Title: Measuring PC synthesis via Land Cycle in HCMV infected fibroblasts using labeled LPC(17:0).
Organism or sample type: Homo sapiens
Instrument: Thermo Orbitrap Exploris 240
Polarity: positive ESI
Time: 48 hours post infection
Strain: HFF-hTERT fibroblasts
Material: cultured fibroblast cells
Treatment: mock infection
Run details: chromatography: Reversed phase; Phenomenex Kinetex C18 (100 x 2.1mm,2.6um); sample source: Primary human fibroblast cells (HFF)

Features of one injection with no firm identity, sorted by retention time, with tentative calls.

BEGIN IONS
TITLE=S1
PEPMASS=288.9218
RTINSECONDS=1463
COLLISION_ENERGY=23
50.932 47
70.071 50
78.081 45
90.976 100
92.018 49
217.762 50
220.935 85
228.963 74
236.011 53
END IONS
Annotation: Reads as inorganic or metal-containing ion. A better scan would help confirm this. (p = 0.78)

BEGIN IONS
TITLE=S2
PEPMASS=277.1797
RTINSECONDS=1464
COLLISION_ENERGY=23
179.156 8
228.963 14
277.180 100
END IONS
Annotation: Best ion formula, uncertain: C17H25O3+. A better scan would help confirm this.

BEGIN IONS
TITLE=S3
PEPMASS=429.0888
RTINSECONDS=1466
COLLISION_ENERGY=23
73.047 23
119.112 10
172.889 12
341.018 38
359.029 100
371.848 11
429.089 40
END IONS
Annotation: Reads as siloxane background ion. (p = 0.95)

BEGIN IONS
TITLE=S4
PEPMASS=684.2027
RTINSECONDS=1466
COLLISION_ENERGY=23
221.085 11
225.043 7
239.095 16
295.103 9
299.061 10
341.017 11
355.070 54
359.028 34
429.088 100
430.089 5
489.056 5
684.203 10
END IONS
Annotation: Reads as siloxane background ion. (p = 0.95)

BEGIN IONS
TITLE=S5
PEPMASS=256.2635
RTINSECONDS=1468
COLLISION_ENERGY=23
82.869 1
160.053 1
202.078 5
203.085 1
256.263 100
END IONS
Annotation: Best ion formula, uncertain: C16H34NO+. A better scan would help confirm this.

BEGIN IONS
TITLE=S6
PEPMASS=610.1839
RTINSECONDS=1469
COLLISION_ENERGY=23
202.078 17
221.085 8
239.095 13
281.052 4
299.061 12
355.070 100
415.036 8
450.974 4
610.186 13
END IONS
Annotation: Reads as siloxane background ion. (p = 0.95)

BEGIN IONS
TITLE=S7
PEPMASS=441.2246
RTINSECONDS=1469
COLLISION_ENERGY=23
92.900 4
155.153 3
202.078 21 C16H10+•
203.083 4
228.963 4
392.999 3
441.225 100 C24H34NaO6+ precursor
END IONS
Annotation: Best ion formula, uncertain: C24H34NaO6+. A better scan would help confirm this. (p = 0.71).
Ranked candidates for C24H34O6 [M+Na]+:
COCC(Cc1ccc(OC)c(OC)c1)C(COC)Cc1ccc(OC)c(OC)c1: 24%
not listed: 76%

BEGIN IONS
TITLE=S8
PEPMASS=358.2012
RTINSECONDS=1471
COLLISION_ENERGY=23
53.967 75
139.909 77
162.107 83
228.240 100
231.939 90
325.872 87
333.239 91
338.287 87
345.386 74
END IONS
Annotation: Ion formula C21H28NO4+; adduct and structure open. A better scan would help confirm this. Much of the strong signal is not assigned to this ion.

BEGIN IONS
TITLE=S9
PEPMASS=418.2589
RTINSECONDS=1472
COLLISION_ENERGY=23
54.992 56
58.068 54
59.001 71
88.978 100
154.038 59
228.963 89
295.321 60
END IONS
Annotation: Best ion formula, uncertain: C24H36NO5+. Another ion of the same compound would help confirm this. Much of the strong signal is not assigned to this ion.

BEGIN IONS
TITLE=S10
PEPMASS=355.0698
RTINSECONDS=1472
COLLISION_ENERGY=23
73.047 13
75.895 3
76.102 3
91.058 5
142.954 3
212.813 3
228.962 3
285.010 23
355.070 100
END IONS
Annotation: Reads as siloxane background ion. (p = 0.95)

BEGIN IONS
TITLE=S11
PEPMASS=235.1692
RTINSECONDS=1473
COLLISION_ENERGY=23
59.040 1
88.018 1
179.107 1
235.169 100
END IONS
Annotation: Best ion formula, uncertain: C15H23O2+.

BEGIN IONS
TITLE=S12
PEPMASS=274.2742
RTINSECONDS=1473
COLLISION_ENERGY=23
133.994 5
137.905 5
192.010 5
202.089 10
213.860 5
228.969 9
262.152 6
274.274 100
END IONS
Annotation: Best ion formula, uncertain: C16H36NO2+. A better scan would help confirm this.

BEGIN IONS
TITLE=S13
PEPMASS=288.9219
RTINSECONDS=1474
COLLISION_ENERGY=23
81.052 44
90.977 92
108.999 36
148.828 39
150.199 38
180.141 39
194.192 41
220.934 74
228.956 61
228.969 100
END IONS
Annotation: Reads as inorganic or metal-containing ion. A better scan would help confirm this. (p = 0.78)

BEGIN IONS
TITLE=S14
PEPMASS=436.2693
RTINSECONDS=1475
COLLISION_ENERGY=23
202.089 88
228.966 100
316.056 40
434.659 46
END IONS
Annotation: Best ion formula, uncertain: C24H38NO6+. A better scan would help confirm this. Much of the strong signal is not assigned to this ion.

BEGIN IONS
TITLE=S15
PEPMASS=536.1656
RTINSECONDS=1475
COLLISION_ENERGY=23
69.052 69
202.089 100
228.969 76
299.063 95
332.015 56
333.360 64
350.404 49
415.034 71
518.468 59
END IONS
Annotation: Reads as siloxane background ion. A better scan would help confirm this. (p = 0.93)

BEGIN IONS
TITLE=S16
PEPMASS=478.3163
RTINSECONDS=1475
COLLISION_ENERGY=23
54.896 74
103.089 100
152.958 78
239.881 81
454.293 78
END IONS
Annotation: Best ion formula, uncertain: C27H44NO6+. A better scan would help confirm this. Much of the strong signal is not assigned to this ion.

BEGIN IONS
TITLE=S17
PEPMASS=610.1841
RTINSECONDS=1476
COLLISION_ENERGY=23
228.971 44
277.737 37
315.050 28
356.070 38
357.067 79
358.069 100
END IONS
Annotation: Reads as siloxane background ion. A better scan would help confirm this. (p = 0.93)

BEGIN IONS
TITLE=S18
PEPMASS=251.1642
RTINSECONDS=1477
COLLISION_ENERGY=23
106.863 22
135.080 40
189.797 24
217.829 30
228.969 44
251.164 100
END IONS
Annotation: Ion formula C15H23O3+; adduct and structure open. A better scan would help confirm this.

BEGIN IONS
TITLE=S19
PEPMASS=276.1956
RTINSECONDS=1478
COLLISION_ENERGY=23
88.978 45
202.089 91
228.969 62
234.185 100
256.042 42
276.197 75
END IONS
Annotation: Ion formula C17H26NO2+; adduct and structure open. Much of the strong signal is not assigned to this ion.
